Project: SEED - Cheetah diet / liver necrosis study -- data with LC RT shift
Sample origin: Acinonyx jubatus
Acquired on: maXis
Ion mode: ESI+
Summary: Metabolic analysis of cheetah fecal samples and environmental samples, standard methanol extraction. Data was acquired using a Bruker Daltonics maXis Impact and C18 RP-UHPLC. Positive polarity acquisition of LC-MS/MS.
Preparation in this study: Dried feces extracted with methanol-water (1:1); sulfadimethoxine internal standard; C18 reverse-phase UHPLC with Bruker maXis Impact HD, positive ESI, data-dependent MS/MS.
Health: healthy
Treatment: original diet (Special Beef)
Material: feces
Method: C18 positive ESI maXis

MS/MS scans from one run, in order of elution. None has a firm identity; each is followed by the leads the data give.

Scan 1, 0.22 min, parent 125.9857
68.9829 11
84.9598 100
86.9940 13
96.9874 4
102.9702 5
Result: Likely calcium adduct ion: CaC3H4NO2+.

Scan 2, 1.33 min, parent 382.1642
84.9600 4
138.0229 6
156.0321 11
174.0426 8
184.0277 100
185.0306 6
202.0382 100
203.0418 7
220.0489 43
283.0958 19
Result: Tentative formulas, best first: C15H29NO8P+ (score 0.10, explains 97%).

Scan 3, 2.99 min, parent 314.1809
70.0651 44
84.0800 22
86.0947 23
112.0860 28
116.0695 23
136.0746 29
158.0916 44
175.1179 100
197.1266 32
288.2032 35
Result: By mass alone: 158.0916 C6H12N3O2+, 116.0695 C5H10NO2+, 112.0860 C5H10N3+, 84.0800 C5H10N+, 70.0651 C4H8N+. Possible markers: 84.0800 (lysine or pipecolate immonium), 70.0651 (proline immonium).

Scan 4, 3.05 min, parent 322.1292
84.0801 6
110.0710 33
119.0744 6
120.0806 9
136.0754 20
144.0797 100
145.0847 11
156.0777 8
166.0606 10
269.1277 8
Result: By mass alone: 144.0797 C10H10N+, 120.0806 C8H10N+, 84.0801 C5H10N+.

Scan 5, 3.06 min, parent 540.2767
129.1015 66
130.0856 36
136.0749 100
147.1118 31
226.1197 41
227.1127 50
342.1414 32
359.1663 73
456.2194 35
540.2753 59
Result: By mass alone: 147.1118 C6H15N2O2+.

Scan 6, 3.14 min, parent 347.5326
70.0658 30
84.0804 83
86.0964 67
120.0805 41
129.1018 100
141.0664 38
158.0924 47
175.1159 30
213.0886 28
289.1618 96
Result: By mass alone: 120.0805 C8H10N+, 86.0964 C5H12N+, 84.0804 C5H10N+, 70.0658 C4H8N+. Possible markers: 120.0805 (phenylalanine immonium), 86.0964 (leucine or isoleucine immonium), 84.0804 (lysine or pipecolate immonium).

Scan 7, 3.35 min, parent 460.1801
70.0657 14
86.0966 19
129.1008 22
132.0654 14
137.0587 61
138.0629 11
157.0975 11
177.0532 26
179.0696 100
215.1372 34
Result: By mass alone: 132.0654 C5H10NO3+, 86.0966 C5H12N+, 70.0657 C4H8N+. Possible markers: 86.0966 (leucine or isoleucine immonium).

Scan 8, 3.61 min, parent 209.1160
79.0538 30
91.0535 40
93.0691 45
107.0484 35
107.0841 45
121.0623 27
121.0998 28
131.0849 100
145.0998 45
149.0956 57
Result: [M+H-H2O]+ of C12H18O4; a weak lead is 12-hydroxyjasmonic acid, O=C(O)CC1CCC(=O)C1CC=CCCO or something close to it.
Candidates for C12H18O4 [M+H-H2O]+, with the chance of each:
  12-hydroxyjasmonic acid, O=C(O)CC1CCC(=O)C1CC=CCCO, p=11%
  4'-hydroxyjasmonic acid, CC(O)C=CCC1C(=O)CCC1CC(=O)O, p=6%
  other, p=83%
Peaks:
  79.0538 C6H7+
  91.0535 C7H7+
  93.0691 C7H9+
  107.0484 C7H7O+
  131.0849 C10H11+ (C2H6O3 lost)
  149.0956 C10H13O+ (C2H4O2 lost)

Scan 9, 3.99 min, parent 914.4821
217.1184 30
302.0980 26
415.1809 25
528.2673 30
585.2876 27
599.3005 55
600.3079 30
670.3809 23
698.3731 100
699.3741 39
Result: Best ion formula, uncertain: C40H68N9O15+.

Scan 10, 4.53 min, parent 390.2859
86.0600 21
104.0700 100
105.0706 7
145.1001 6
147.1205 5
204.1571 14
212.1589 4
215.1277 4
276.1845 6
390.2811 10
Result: By mass alone: 145.1001 C11H13+, 104.0700 C4H10NO2+, 86.0600 C4H8NO+. Tentative formulas, best first: C20H40NO6+ (score 0.31, explains 51%).

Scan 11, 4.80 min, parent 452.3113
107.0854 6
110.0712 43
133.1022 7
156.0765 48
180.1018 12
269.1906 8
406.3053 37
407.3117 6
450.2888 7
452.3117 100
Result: C24H42N3O5+; most likely C24H41N3O5 as [M+H]+. No structure assigned. Likely class: Carboxylic acids and derivatives.
Candidates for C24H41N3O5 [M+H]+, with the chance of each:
  O=C(O)CCCCCCCCCCCCCCCCC(=O)NC(Cc1cnc[nH]1)C(=O)O (in silico), p=12%
  O=C(CCCCCCCC1OC1CCCCCCCCO)NC(Cc1cnc[nH]1)C(=O)O (in silico), p=4%
  other, p=84%
Peaks:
  107.0854 C8H11+
  110.0712 C5H8N3+
  156.0765 C6H10N3O2+
  180.1018 C10H14NO2+
  406.3053 C23H40N3O3+ (CH2O2 lost)
  407.3117 C23H41N3O3+•
  452.3117 C24H42N3O5+ (precursor)
